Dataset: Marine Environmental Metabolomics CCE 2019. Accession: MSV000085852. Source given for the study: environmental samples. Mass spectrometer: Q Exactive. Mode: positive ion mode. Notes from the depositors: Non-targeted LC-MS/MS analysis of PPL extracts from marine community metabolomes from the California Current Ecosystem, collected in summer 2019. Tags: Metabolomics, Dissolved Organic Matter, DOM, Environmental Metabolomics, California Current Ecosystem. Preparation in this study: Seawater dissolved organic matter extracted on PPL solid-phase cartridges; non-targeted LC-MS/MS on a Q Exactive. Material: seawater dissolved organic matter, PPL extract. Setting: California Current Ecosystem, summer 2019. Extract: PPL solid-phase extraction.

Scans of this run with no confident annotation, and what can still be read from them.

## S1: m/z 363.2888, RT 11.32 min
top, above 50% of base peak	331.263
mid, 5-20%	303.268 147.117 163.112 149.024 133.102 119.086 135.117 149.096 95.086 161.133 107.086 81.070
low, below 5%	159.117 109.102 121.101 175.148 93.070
Ion C23H39O3+, likely [M+H]+ of C23H38O3; structure open.
Peaks:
  331.263 C22H35O2+ (loss of CH4O)
  303.268 C21H35O+ (loss of C2H4O2)
  175.148 C13H19+ (loss of C10H20O3)
  163.112 C11H15O+
  161.133 C12H17+
  159.117 C12H15+
  149.096 C10H13O+
  147.117 C11H15+
  135.117 C10H15+
  133.102 C10H13+
  121.101 C9H13+
  119.086 C9H11+
  109.102 C8H13+
  107.086 C8H11+
  95.086 C7H11+
  93.070 C7H9+
  81.070 C6H9+

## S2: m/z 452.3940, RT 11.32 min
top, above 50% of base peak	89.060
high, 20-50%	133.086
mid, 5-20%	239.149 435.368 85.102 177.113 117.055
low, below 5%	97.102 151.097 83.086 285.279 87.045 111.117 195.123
[M+NH4]+ of C24H50O6; probably CCCCCCCCCCCCCCOCCOCCOCCOCCOCCO or a near isomer. Class: Organooxygen compounds.
Candidates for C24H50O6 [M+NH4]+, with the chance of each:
  0.73 CCCCCCCCCCCCCCOCCOCCOCCOCCOCCO
  0.27 not listed
Peaks:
  435.368 C24H51O6+ (loss of NH3)
  239.149 C10H23O6+
  151.097 C6H15O4+
  117.055 C5H9O3+
  97.102 C7H13+
  85.102 C6H13+
  83.086 C6H11+

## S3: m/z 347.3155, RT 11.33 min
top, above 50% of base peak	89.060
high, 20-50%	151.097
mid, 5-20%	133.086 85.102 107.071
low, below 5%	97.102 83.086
[M+H]+ of C20H42O4; probably 2-[2-(2-tetradecoxyethoxy)ethoxy]ethanol, CCCCCCCCCCCCCCOCCOCCOCCO or a near isomer. Class: Organooxygen compounds.
Candidates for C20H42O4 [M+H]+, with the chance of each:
  0.72 2-[2-(2-tetradecoxyethoxy)ethoxy]ethanol, CCCCCCCCCCCCCCOCCOCCOCCO
  0.28 not listed
Peaks:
  151.097 C6H15O4+ (loss of C14H28)
  107.071 C4H11O3+
  85.102 C6H13+

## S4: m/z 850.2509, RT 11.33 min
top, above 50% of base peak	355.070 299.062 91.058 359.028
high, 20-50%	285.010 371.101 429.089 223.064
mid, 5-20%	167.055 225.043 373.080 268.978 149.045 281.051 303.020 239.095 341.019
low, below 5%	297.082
Likely siloxane background ion.

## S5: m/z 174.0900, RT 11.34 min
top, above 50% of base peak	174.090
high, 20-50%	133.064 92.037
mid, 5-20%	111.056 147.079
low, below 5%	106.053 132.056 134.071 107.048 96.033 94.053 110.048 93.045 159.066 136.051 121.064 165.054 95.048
Precursor loses HCN to 147.079. By mass alone: 134.071 C7H8N3+, 132.056 C7H6N3+.

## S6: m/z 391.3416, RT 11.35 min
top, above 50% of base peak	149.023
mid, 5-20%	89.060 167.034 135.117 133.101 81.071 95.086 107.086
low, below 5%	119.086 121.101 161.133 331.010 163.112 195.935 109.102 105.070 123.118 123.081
Composition C22H47O5+; not identified further. This scan alone may not settle the call.

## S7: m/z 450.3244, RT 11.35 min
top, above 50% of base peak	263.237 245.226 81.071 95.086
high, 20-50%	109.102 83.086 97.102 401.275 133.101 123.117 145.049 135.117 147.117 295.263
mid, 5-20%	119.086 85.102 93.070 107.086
Best ion formula, uncertain: C23H48NO5S+.
Peaks:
  401.275 C22H41O4S+ (loss of CH7NO)
  295.263 C19H35O2+ (loss of C4H13NO3S)
  245.226 C18H29+
  147.117 C11H15+
  145.049 C6H9O4+
  135.117 C10H15+
  133.101 C10H13+
  123.117 C9H15+
  119.086 C9H11+
  109.102 C8H13+
  107.086 C8H11+
  97.102 C7H13+
  95.086 C7H11+
  93.070 C7H9+
  85.102 C6H13+
  83.086 C6H11+
  81.071 C6H9+

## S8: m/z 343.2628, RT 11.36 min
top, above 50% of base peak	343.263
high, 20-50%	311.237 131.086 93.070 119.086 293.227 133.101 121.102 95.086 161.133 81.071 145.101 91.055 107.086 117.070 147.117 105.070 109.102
Composition C23H35O2+; not identified further. Class: Fatty Acyls.
Peaks:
  343.263 precursor
  293.227 C22H29+ (loss of CH6O2)
  161.133 C12H17+ (loss of C11H18O2)
  147.117 C11H15+ (loss of C12H20O2)
  145.101 C11H13+ (loss of C12H22O2)
  133.101 C10H13+
  131.086 C10H11+
  121.102 C9H13+
  119.086 C9H11+
  117.070 C9H9+
  109.102 C8H13+
  107.086 C8H11+
  105.070 C8H9+
  95.086 C7H11+
  93.070 C7H9+
  91.055 C7H7+
  81.071 C6H9+

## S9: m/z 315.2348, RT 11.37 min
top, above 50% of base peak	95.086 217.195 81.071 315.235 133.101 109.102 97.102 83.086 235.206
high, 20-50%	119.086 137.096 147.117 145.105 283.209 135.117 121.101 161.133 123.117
Precursor loses CH4O to 283.209. Candidate ion formulas, none certain: C18H35O2S+ (score 0.80, explains 96%). Assuming C18H35O2S+: main product ions: 235.206 C16H27O+, 217.195 C16H25+, 161.133 C12H17+, 147.117 C11H15+, 145.105 C8H17S+, 137.096 C9H13O+, 135.117 C10H15+, 133.101 C10H13+, 123.117 C9H15+, 121.101 C9H13+, 119.086 C9H11+, 109.102 C8H13+, 97.102 C7H13+, 95.086 C7H11+, 83.086 C6H11+, 81.071 C6H9+.

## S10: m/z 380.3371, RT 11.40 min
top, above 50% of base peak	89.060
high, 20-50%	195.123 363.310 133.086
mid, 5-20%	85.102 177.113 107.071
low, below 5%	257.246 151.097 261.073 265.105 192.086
[M+NH4]+ of C20H42O5; probably 3,6,9,12-Tetraoxatetracosan-1-ol, CCCCCCCCCCCCOCCOCCOCCOCCO or a near isomer. Class: Organooxygen compounds.
Candidates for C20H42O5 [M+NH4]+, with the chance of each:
  0.82 3,6,9,12-Tetraoxatetracosan-1-ol, CCCCCCCCCCCCOCCOCCOCCOCCO
  0.06 2-[2-[2-[2-(3-methylundecoxy)ethoxy]ethoxy]ethoxy]ethanol, CCCCCCCCC(C)CCOCCOCCOCCOCCO
  0.12 not listed
Peaks:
  195.123 C8H19O5+ (loss of C12H27N)
  107.071 C4H11O3+
  85.102 C6H13+

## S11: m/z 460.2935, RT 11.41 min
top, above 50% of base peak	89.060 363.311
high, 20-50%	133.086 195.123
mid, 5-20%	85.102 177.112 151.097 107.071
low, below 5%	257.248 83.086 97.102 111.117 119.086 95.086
[M+NH4]+ of C20H42O8S; probably CCCCCCCCCCCCOCCOCCOCCOCCOS(=O)(=O)O or a near isomer. Class: Organic sulfuric acids and derivatives.
Candidates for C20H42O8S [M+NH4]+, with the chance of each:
  0.75 CCCCCCCCCCCCOCCOCCOCCOCCOS(=O)(=O)O
  0.25 not listed
Peaks:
  363.311 C20H43O5+ (loss of H3NO3S)
  257.248 C16H33O2+
  195.123 C8H19O5+
  177.112 C8H17O4+
  151.097 C6H15O4+
  133.086 C6H13O3+
  107.071 C4H11O3+
  89.060 C4H9O2+
  85.102 C6H13+
  83.086 C6H11+

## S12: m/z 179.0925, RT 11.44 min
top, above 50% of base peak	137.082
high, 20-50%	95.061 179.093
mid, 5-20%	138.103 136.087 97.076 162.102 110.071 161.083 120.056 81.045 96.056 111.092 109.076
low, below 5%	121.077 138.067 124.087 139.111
Ion C8H11N4O+, likely [M+H]+ of C8H10N4O; structure open.
Peaks:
  179.093 precursor
  161.083 C8H9N4+ (loss of H2O)
  138.067 C6H8N3O+ (loss of C2H3N)
  137.082 C6H9N4+ (loss of C2H2O)
  136.087 C7H10N3+ (loss of HNCO)
  124.087 C6H10N3+ (loss of C2HNO)
  121.077 C7H9N2+ (loss of CH2N2O)
  120.056 C6H6N3+ (loss of C2H5NO)
  111.092 C6H11N2+ (loss of C2N2O)
  110.071 C5H8N3+ (loss of C3H3NO)
  109.076 C6H9N2+ (loss of C2H2N2O)
  97.076 C5H9N2+ (loss of C3H2N2O)
  96.056 C4H6N3+ (loss of C4H5NO)
  95.061 C5H7N2+ (loss of C3H4N2O)
  81.045 C4H5N2+ (loss of C4H6N2O)

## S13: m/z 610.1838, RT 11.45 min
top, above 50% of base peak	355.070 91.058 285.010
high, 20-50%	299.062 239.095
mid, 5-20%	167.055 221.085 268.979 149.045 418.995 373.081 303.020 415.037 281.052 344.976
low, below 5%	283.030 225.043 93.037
Likely siloxane background ion.

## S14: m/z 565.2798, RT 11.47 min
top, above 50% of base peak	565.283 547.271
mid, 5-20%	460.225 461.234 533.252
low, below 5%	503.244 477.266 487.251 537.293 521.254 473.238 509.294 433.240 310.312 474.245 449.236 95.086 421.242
Ion C34H37N4O4+, likely [M+H]+ of C34H36N4O4; structure open. Class: Tetrapyrroles and derivatives.
Candidates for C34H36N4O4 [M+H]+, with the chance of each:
  0.16 C=Cc1c(C)c2cc3nc(c4c5nc(cc6[nH]c(cc1[nH]2)c(C)c6CC)C(C)=C5COC4=O)C(CCC(=O)OC)C3C
  0.06 C=Cc1c2[nH]c(c1C)C=C1NC(=C3c4[nH]c(c(C)c4C(=O)C3C(=O)OC)C=c3[nH]c(c(C=O)c3CC)=C2)C(CC)C1C
  0.06 C=Cc1c2[nH]c(c1C)C=C1NC(=C3c4[nH]c(c(C)c4C(=O)C3C=O)C=c3[nH]c(c(C)c3CC)=C2)C(CCC(=O)O)C1C
  0.72 not listed
Peaks:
  565.283 precursor
  547.271 C34H35N4O3+ (loss of H2O)
  487.251 C32H31N4O+ (loss of C2H6O3)
  477.266 C31H33N4O+ (loss of C3H4O3)
  461.234 C30H29N4O+ (loss of C4H8O3)
  460.225 C27H30N3O4+ (loss of C7H7N)

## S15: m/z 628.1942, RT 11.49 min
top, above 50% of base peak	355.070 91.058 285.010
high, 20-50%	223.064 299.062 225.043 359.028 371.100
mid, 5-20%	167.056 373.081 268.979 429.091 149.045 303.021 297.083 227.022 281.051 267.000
Likely siloxane background ion.

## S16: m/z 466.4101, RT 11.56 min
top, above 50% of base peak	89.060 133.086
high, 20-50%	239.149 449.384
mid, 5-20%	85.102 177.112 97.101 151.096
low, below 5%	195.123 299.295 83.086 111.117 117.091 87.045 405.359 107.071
Tentatively CCCCCCCCCCCCCCCOCCOCCOCCOCCOCCO or a related isomer (C25H52O6, [M+NH4]+). Class: Organooxygen compounds.
Candidates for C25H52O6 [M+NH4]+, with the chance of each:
  0.54 CCCCCCCCCCCCCCCOCCOCCOCCOCCOCCO
  0.46 not listed
Peaks:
  449.384 C25H53O6+ (loss of NH3)
  239.149 C10H23O6+
  195.123 C8H19O5+
  151.096 C6H15O4+
  97.101 C7H13+
  85.102 C6H13+

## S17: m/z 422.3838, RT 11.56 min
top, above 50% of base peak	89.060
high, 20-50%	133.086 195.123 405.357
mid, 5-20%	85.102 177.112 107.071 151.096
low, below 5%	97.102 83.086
Tentatively 2-[2-[2-(2-pentadecoxyethoxy)ethoxy]ethoxy]ethanol, CCCCCCCCCCCCCCCOCCOCCOCCOCCO or a related isomer (C23H48O5, [M+NH4]+). Class: Organooxygen compounds.
Candidates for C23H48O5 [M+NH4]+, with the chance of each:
  0.52 2-[2-[2-(2-pentadecoxyethoxy)ethoxy]ethoxy]ethanol, CCCCCCCCCCCCCCCOCCOCCOCCOCCO
  0.48 not listed
Peaks:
  405.357 C23H49O5+ (loss of NH3)
  195.123 C8H19O5+
  151.096 C6H15O4+
  107.071 C4H11O3+
  85.102 C6H13+

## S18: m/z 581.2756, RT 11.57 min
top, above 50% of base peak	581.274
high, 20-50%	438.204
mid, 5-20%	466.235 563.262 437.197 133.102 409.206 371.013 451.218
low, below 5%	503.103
Best ion formula, uncertain: C34H37N4O5+.
Peaks:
  581.274 precursor
  466.235 C26H32N3O5+ (loss of C8H5N)
  451.218 C33H27N2+ (loss of CH10N2O5)
  438.204 C24H28N3O5+ (loss of C10H9N)
  437.197 C24H27N3O5+•
  409.206 C28H27NO2+•
  133.102 C10H13+

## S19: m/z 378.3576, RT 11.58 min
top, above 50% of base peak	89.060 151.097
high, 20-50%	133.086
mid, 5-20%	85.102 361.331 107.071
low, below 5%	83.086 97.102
Tentatively 2-[2-(2-pentadecoxyethoxy)ethoxy]ethanol, CCCCCCCCCCCCCCCOCCOCCOCCO or a related isomer (C21H44O4, [M+NH4]+). Class: Organooxygen compounds.
Candidates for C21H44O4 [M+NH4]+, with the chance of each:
  0.66 2-[2-(2-pentadecoxyethoxy)ethoxy]ethanol, CCCCCCCCCCCCCCCOCCOCCOCCO
  0.34 not listed
Peaks:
  361.331 C21H45O4+ (loss of NH3)
  151.097 C6H15O4+
  107.071 C4H11O3+
  85.102 C6H13+

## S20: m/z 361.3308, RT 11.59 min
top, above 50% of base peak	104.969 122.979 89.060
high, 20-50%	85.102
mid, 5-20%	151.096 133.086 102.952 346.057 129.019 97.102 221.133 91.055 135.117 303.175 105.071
Composition C21H45O4+; not identified further. This scan alone may not settle the call.

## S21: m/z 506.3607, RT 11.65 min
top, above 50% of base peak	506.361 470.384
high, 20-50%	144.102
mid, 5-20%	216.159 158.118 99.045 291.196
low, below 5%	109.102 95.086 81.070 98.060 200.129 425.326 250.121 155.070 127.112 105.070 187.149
Precursor loses HCl to 470.384. By mass alone: 158.118 C8H16NO2+, 144.102 C7H14NO2+, 99.045 C5H7O2+.

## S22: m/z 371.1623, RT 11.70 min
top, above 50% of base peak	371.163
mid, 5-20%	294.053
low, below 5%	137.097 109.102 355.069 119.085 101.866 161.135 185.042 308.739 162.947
Likely siloxane background ion. This scan alone may not settle the call.

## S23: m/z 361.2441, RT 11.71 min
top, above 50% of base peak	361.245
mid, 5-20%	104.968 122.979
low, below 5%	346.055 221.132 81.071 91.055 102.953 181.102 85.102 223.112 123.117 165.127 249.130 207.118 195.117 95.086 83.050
By mass alone: 123.117 C9H15+, 95.086 C7H11+, 91.055 C7H7+, 85.102 C6H13+, 83.050 C5H7O+, 81.071 C6H9+.

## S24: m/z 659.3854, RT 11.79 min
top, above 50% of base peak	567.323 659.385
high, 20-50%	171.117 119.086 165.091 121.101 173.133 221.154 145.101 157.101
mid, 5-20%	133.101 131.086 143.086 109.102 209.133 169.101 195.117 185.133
By mass alone: 173.133 C13H17+, 171.117 C13H15+, 169.101 C13H13+, 157.101 C12H13+, 145.101 C11H13+, 143.086 C11H11+, 133.101 C10H13+, 131.086 C10H11+, 121.101 C9H13+, 119.086 C9H11+, 109.102 C8H13+.

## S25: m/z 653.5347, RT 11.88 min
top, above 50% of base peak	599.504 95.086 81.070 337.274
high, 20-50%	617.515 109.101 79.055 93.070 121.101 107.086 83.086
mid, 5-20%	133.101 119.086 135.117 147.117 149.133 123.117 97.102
Best ion formula, uncertain: C39H73O7+.
Peaks:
  617.515 C39H69O5+ (loss of 2 H2O)
  599.504 C39H67O4+ (loss of 3 H2O)
  337.274 C21H37O3+
  149.133 C11H17+
  147.117 C11H15+
  135.117 C10H15+
  133.101 C10H13+
  123.117 C9H15+
  121.101 C9H13+
  119.086 C9H11+
  109.101 C8H13+
  107.086 C8H11+
  97.102 C7H13+
  95.086 C7H11+
  93.070 C7H9+
  83.086 C6H11+
  81.070 C6H9+
  79.055 C6H7+
